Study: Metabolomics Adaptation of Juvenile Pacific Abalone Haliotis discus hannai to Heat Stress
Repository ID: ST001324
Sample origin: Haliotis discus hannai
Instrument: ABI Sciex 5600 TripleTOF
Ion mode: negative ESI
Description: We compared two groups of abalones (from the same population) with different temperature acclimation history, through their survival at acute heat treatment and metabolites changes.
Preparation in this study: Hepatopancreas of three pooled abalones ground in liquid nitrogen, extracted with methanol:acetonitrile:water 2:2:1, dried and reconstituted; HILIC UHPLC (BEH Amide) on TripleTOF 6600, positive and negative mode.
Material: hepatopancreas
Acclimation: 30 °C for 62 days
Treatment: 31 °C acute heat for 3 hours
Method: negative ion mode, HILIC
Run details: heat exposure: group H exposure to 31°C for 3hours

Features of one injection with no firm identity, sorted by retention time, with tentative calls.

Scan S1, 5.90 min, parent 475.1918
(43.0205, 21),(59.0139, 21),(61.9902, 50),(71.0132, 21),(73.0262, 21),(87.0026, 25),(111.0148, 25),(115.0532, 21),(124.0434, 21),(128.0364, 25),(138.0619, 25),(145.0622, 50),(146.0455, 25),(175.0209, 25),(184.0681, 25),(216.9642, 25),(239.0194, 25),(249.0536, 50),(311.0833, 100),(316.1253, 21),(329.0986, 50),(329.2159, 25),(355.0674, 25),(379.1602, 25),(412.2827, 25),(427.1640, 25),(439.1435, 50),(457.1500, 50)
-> Small ions: 71.0132 C3H3O2-, 59.0139 C2H3O2-, 43.0205 C2H3O-.

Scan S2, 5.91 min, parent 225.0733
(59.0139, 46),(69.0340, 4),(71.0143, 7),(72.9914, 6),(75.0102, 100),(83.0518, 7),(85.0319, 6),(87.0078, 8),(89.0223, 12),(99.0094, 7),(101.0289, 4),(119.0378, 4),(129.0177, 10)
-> Small ions: 75.0102 C2H3O3-, 71.0143 C3H3O2-, 59.0139 C2H3O2-.

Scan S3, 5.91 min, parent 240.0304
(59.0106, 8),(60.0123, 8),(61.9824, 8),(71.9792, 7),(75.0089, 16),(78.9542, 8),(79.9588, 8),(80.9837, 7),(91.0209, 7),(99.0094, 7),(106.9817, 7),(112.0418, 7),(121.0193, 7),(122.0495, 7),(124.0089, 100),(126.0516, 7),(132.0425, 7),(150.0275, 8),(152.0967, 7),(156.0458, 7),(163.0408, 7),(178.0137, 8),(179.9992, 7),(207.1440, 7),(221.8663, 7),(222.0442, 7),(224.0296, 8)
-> Small ions: 112.0418 C5H6NO2-, 75.0089 C2H3O3-.

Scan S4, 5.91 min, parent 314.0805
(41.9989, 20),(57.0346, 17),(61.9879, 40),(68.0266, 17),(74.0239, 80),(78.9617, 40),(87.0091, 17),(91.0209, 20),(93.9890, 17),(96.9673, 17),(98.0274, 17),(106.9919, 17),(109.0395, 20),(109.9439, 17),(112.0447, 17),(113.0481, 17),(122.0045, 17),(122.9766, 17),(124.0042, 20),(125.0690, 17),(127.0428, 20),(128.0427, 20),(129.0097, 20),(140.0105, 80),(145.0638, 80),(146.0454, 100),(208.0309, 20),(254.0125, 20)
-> Candidate ion formulas, none certain: C12H16N3O5S- 0.52. Under C12H16N3O5S-: fragment formulas: 254.0125 C10H8NO5S-, 208.0309 C6H10NO5S-, 146.0454 C5H8NO4-, 145.0638 C5H9N2O3-, 140.0105 C4H2N3O3-, 122.9766 C2H3O4S-, 87.0091 C3H3O3-, 74.0239 C2H4NO2-, 57.0346 C3H5O-, 41.9989 CNO-.

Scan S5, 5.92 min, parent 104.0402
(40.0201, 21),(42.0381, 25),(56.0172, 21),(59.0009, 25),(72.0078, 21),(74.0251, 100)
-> Unassigned.

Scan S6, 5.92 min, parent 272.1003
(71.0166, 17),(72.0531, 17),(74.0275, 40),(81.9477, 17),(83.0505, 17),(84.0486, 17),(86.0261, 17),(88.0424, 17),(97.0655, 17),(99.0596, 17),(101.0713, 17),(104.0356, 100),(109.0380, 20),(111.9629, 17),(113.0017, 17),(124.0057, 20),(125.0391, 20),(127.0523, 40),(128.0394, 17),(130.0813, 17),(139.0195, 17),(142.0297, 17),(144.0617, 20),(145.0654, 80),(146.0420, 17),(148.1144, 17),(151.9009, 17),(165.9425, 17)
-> Small ions: 104.0356 C3H6NO3-, 101.0713 C4H9N2O-, 88.0424 C3H6NO2-, 86.0261 C3H4NO2-.

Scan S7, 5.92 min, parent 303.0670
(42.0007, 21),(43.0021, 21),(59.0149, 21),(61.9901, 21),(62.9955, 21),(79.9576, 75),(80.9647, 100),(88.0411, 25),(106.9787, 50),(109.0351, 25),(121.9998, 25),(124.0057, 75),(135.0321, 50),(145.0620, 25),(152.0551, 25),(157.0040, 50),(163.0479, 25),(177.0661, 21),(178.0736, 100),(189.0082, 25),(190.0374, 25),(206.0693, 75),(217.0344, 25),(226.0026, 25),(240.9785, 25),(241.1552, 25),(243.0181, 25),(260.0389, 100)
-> Small ions: 145.0620 C5H9N2O3-, 88.0411 C3H6NO2-, 59.0149 C2H3O2-.

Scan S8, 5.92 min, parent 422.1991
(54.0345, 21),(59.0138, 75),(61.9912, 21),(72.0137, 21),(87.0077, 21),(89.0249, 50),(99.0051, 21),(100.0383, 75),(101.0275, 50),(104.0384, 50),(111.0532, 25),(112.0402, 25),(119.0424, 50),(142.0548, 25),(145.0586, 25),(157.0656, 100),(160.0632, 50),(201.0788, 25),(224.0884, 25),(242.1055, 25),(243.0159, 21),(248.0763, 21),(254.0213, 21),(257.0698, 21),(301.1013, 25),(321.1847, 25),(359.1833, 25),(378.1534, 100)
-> Small ions: 89.0249 C3H5O3-, 59.0138 C2H3O2-, 54.0345 C3H4N-. Possible markers: 89.0249 (lactate).

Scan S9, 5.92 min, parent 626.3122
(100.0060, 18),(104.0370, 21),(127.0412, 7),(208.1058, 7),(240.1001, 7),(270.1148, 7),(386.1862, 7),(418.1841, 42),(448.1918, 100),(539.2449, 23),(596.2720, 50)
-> Small ions: 100.0060 C3H2NO3-. Candidate ion formulas, none certain: C31H49NO10P- 0.11.

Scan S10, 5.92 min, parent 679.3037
(154.0527, 4) [C7H8NO3-],(208.1119, 4),(216.0521, 6),(350.1062, 6),(433.1472, 6),(444.1637, 4) [C30H22NO3-],(448.1977, 7) [C30H26NO3-],(451.1599, 8),(596.2617, 7) [C37H39ClNO4- loss of C3H5N3],(626.2786, 100) [C37H41ClN3O4- loss of C3H3N]
-> Best ion formula, uncertain: C40H44ClN4O4-. Confidence 0.57.

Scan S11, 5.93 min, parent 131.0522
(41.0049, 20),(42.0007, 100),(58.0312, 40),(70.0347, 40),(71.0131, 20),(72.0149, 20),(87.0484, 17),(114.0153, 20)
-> No confident match or formula.

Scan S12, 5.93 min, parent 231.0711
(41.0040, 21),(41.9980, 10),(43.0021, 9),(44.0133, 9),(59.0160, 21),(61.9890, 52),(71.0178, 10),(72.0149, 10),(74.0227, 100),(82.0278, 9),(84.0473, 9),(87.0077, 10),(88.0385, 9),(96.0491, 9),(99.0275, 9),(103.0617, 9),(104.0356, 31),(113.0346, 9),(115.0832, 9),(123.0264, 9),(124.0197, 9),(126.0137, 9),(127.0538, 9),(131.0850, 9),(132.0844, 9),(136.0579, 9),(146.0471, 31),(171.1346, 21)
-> Small ions: 104.0356 C3H6NO3-, 41.0040 C2HO-.

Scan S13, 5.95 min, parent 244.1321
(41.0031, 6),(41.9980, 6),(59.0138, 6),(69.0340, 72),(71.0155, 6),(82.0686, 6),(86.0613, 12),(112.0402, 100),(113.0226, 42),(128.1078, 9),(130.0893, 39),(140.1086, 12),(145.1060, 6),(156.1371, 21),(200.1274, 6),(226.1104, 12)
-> Small ions: 86.0613 C4H8NO-, 71.0155 C3H3O2-, 59.0138 C2H3O2-, 41.0031 C2HO-.

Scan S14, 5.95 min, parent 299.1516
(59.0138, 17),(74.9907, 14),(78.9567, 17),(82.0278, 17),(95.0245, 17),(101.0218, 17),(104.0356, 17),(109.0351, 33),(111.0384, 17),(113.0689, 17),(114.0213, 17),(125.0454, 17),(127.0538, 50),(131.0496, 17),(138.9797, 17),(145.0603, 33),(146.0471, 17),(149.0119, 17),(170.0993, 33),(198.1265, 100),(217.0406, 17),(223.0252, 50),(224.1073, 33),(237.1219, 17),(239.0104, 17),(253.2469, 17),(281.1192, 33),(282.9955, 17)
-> Small ions: 170.0993 C12H12N-, 104.0356 C3H6NO3-, 59.0138 C2H3O2-.

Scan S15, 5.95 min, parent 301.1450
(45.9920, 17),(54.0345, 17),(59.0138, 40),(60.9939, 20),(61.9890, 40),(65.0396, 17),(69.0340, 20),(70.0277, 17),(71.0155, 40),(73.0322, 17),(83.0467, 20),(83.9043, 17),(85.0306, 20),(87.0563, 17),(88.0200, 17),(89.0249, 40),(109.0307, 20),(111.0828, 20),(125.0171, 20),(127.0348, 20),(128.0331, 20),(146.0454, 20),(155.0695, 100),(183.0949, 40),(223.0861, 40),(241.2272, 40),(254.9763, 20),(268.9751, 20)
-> Small ions: 89.0249 C3H5O3-, 87.0563 C3H7N2O-, 85.0306 C4H5O2-, 71.0155 C3H3O2-, 59.0138 C2H3O2-, 54.0345 C3H4N-. Possible markers: 89.0249 (lactate).
